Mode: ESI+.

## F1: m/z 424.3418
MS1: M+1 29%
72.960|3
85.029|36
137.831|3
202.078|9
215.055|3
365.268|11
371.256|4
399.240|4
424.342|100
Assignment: Best ion formula, uncertain: C25H46NO4+. Likely class: Fatty Acyls. Confidence 0.72. tR 1084 s. CE 25.
Peak formulas, by exact mass: 85.029 = C4H5O2+ | 365.268 = C22H37O4+ (loss of C3H9N) | 424.342 = precursor

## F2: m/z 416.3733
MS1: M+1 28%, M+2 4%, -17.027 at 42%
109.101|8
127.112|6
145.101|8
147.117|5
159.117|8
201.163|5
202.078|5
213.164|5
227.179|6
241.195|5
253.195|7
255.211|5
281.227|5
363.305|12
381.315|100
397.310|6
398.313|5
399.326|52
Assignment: Best ion formula, uncertain: C24H50NO4+. A better scan would help confirm this. Much of the strong signal is not assigned to this ion. tR 1088 s. CE 25.

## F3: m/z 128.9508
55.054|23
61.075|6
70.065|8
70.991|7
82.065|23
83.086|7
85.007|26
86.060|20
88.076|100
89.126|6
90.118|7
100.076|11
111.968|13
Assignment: No formula scored well. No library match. The spectrum may be mixed. tR 1089 s. CE 25.

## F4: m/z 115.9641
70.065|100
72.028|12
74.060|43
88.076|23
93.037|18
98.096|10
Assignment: No formula scored well. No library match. tR 1089 s. CE 25.

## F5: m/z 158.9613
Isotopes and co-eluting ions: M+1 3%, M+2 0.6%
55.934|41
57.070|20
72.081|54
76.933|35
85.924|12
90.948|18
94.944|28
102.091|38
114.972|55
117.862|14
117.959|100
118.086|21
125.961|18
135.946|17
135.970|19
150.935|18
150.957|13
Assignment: Likely inorganic or metal-containing ion. Confidence 0.80. tR 1090 s. CE 25.

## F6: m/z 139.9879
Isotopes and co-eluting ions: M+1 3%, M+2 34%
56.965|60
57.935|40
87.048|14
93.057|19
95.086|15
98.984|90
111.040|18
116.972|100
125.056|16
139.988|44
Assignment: Likely inorganic or metal-containing ion. Confidence 0.80. tR 1091 s. CE 25.

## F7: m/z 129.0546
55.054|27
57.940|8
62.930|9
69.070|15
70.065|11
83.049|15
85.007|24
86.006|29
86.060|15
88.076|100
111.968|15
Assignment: Fragments with one fitting formula: 83.049 C5H7O+, 69.070 C5H9+, 55.054 C4H7+. No formula scored well. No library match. The spectrum may be mixed. tR 1092 s. CE 25.

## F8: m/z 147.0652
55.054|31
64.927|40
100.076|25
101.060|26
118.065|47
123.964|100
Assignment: Ion formula C6H11O4+; adduct and structure open. Much of the strong signal is not assigned to this ion. The spectrum may be mixed. tR 1092 s. CE 25.

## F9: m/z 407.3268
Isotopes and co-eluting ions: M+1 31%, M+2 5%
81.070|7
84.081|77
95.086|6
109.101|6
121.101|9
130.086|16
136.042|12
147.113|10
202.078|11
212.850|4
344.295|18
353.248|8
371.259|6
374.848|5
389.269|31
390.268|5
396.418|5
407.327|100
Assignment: C24H43N2O3+; most likely C24H42N2O3 as [M+H]+. No structure assigned. Likely class: Carboxylic acids and derivatives. Confidence 0.86. tR 1096 s. CE 25.
Peak formulas, by exact mass: 81.070 = C6H9+ | 84.081 = C5H10N+ | 95.086 = C7H11+ | 109.101 = C8H13+ | 121.101 = C9H13+ | 130.086 = C6H12NO2+ | 147.113 = C6H15N2O2+ | 344.295 = C23H38NO+ (loss of CH5NO2) | 407.327 = precursor

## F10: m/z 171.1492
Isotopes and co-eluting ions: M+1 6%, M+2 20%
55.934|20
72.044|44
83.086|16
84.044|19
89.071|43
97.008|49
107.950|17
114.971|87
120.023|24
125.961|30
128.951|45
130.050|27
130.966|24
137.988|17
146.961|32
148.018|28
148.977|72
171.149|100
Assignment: Best ion formula, uncertain: C9H19N2O+. Much of the strong signal is not assigned to this ion. tR 1099 s. CE 25.

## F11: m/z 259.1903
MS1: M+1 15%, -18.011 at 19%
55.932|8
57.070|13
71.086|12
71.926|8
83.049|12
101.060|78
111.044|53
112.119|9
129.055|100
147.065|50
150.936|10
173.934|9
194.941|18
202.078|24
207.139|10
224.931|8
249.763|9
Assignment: [M+H]+ of C14H26O4; probably Mono(2-ethylhexyl) adipate, CCCCC(CC)COC(=O)CCCCC(=O)O or a near isomer. Likely class: Fatty Acyls. Confidence 0.80. tR 1099 s. CE 25.
Peak formulas, by exact mass: 57.070 = C4H9+ | 71.086 = C5H11+ | 83.049 = C5H7O+ | 101.060 = C5H9O2+ | 111.044 = C6H7O2+ | 129.055 = C6H9O3+ | 147.065 = C6H11O4+
Possible structures for C14H26O4 [M+H]+ (probability): Mono(2-ethylhexyl) adipate, CCCCC(CC)COC(=O)CCCCC(=O)O (20%) | Diisobutyl adipate, CC(C)COC(=O)CCCCC(=O)OCC(C)C (4%) | not listed (76%)

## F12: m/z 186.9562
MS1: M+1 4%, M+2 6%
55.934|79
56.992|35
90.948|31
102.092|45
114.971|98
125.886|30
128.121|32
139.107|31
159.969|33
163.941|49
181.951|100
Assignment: Likely inorganic or metal-containing ion. Confidence 0.65. tR 1101 s. CE 25.

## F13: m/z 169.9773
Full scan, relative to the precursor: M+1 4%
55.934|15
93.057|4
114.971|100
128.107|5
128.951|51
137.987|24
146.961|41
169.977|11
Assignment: Likely inorganic or metal-containing ion. Confidence 0.80. tR 1101 s. CE 25.

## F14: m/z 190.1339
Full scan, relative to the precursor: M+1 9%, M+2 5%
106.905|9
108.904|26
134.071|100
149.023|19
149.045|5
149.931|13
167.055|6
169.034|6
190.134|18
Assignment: Neutral losses: C4H8 to 134.071. Fragments with one fitting formula: 134.071 C7H8N3+. No formula scored well. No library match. tR 1102 s. CE 25.

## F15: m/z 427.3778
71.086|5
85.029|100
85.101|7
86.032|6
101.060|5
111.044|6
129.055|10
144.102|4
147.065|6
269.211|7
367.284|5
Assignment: C26H51O4+; most likely C26H50O4 as [M+H]+. No structure assigned. Likely class: Fatty Acyls. A better scan would help confirm this. Confidence 0.92. The spectrum may be mixed. tR 1102 s. CE 25.
Peak formulas, by exact mass: 71.086 = C5H11+ | 85.029 = C4H5O2+ | 85.101 = C6H13+ | 101.060 = C5H9O2+ | 111.044 = C6H7O2+ | 129.055 = C6H9O3+ | 147.065 = C6H11O4+ | 269.211 = C16H29O3+
Possible structures for C26H50O4 [M+H]+ (probability): bis(8-methylnonyl) hexanedioate, CC(C)CCCCCCCOC(=O)CCCCC(=O)OCCCCCCCC(C)C (23%) | didecyl hexanedioate, CCCCCCCCCCOC(=O)CCCCC(=O)OCCCCCCCCCC (5%) | CC(C)CCCC(C)CCOC(=O)CCCCC(=O)OCCC(C)CCCC(C)C (in silico) (4%) | bis(5-methyl-2-propan-2-ylhexyl) hexanedioate, CC(C)CCC(COC(=O)CCCCC(=O)OCC(CCC(C)C)C(C)C)C(C)C (4%) | bis(2-ethyloctyl) hexanedioate, CCCCCCC(CC)COC(=O)CCCCC(=O)OCC(CC)CCCCCC (3%) | not listed (61%)

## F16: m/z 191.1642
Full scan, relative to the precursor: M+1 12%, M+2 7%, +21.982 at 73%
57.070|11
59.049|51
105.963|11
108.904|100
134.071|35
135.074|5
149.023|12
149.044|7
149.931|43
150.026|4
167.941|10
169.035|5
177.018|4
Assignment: Best ion formula, uncertain: C10H23O3+. This spectrum alone may not be enough to confirm it. Much of the strong signal is not assigned to this ion. tR 1109 s. CE 25.

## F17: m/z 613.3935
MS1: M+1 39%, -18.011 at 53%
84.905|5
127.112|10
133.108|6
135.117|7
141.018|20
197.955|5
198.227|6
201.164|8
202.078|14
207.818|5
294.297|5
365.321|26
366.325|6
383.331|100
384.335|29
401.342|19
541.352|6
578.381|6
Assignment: [M+H]+ of C33H56O10; a weak lead is cholestane-3,7,12,25-tetrol-3-glucuronide, CC(CCCC(C)(C)O)C1CCC2C3C(O)CC4CC(OC5OC(C(=O)O)C(O)C(O)C5O)CCC4(C)C3CC(O)C12C or something close to it. Likely class: Steroids and steroid derivatives. Confidence 0.51. tR 1113 s. CE 25.
Peak formulas, by exact mass: 127.112 = C8H15O+ | 135.117 = C10H15+ | 141.018 = C6H5O4+ | 201.164 = C15H21+ | 383.331 = C27H43O+ | 401.342 = C27H45O2+ | 541.352 = C33H49O6+ (loss of H8O4)
Possible structures for C33H56O10 [M+H]+ (probability): cholestane-3,7,12,25-tetrol-3-glucuronide, CC(CCCC(C)(C)O)C1CCC2C3C(O)CC4CC(OC5OC(C(=O)O)C(O)C(O)C5O)CCC4(C)C3CC(O)C12C (13%) | not listed (87%)

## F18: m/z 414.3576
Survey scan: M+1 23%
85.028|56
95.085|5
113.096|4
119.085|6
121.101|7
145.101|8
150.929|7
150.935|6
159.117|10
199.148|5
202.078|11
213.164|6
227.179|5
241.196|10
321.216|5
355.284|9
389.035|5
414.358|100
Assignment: Best ion formula, uncertain: C24H48NO4+. Confidence 0.76. tR 1118 s. CE 25.
Peak formulas, by exact mass: 85.028 = C4H5O2+ | 95.085 = C7H11+ | 113.096 = C7H13O+ | 119.085 = C9H11+ | 121.101 = C9H13+ | 145.101 = C11H13+ | 159.117 = C12H15+ | 199.148 = C15H19+ | 213.164 = C16H21+ | 227.179 = C17H23+ | 355.284 = C21H39O4+ (loss of C3H9N) | 414.358 = precursor

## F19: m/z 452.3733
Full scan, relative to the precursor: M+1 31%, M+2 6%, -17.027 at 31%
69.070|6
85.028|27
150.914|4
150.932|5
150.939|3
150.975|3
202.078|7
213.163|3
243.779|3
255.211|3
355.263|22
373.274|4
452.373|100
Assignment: Fragments with one fitting formula: 85.028 C4H5O2+, 69.070 C5H9+. Formula candidates: C27H50NO4+ (score 0.41, explains 40%). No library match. tR 1121 s. CE 25.

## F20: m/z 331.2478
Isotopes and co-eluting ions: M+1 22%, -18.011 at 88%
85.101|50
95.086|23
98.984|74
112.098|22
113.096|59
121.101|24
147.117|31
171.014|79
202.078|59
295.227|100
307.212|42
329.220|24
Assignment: Neutral losses: 2 H2O to 295.227. Fragments with one fitting formula: 121.101 C9H13+, 113.096 C7H13O+, 95.086 C7H11+, 85.101 C6H13+. No formula scored well. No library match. tR 1121 s. CE 25.

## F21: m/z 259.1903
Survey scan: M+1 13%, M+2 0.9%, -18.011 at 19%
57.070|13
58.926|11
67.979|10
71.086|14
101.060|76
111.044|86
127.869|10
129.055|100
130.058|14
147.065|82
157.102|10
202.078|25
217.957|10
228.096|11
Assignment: [M+H]+ of C14H26O4; probably Mono(2-ethylhexyl) adipate, CCCCC(CC)COC(=O)CCCCC(=O)O or a near isomer. Likely class: Fatty Acyls. Confidence 0.80. tR 1127 s. CE 25.
Peak formulas, by exact mass: 57.070 = C4H9+ | 71.086 = C5H11+ | 101.060 = C5H9O2+ | 111.044 = C6H7O2+ | 129.055 = C6H9O3+ | 147.065 = C6H11O4+
Possible structures for C14H26O4 [M+H]+ (probability): Mono(2-ethylhexyl) adipate, CCCCC(CC)COC(=O)CCCCC(=O)O (20%) | Diisobutyl adipate, CC(C)COC(=O)CCCCC(=O)OCC(C)C (4%) | not listed (76%)

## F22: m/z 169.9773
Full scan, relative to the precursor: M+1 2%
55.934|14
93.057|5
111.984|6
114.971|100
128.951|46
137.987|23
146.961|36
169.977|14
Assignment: Likely inorganic or metal-containing ion. Confidence 0.80. tR 1127 s. CE 25.

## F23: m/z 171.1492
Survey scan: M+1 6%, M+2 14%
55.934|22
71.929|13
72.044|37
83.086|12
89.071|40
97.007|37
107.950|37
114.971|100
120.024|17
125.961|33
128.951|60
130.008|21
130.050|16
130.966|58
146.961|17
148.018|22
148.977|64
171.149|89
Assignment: Best ion formula, uncertain: C9H19N2O+. Much of the strong signal is not assigned to this ion. tR 1127 s. CE 25.

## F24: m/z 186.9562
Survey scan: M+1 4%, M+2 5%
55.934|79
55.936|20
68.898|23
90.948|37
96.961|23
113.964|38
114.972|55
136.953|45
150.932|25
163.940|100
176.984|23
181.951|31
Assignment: Likely inorganic or metal-containing ion. Confidence 0.65. tR 1129 s. CE 25.

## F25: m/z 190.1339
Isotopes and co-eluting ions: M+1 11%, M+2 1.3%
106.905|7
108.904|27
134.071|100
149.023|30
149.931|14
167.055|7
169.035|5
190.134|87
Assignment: Neutral losses: C4H8 to 134.071. Fragments with one fitting formula: 134.071 C7H8N3+. No formula scored well. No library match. tR 1129 s. CE 25.

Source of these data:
Organism or sample type: Homo sapiens
Mass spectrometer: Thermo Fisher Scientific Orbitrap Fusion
Extract: methanol
Clinical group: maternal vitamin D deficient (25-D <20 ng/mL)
Material: infant stool
Sample: chromatography: Reversed phase; Phenomenex Luna C18 (100 mm x 1 mm, 3-micron, 100 angstrom Pore); vitamin d status: Low; sample source: Infant Stool MS Ionization
Data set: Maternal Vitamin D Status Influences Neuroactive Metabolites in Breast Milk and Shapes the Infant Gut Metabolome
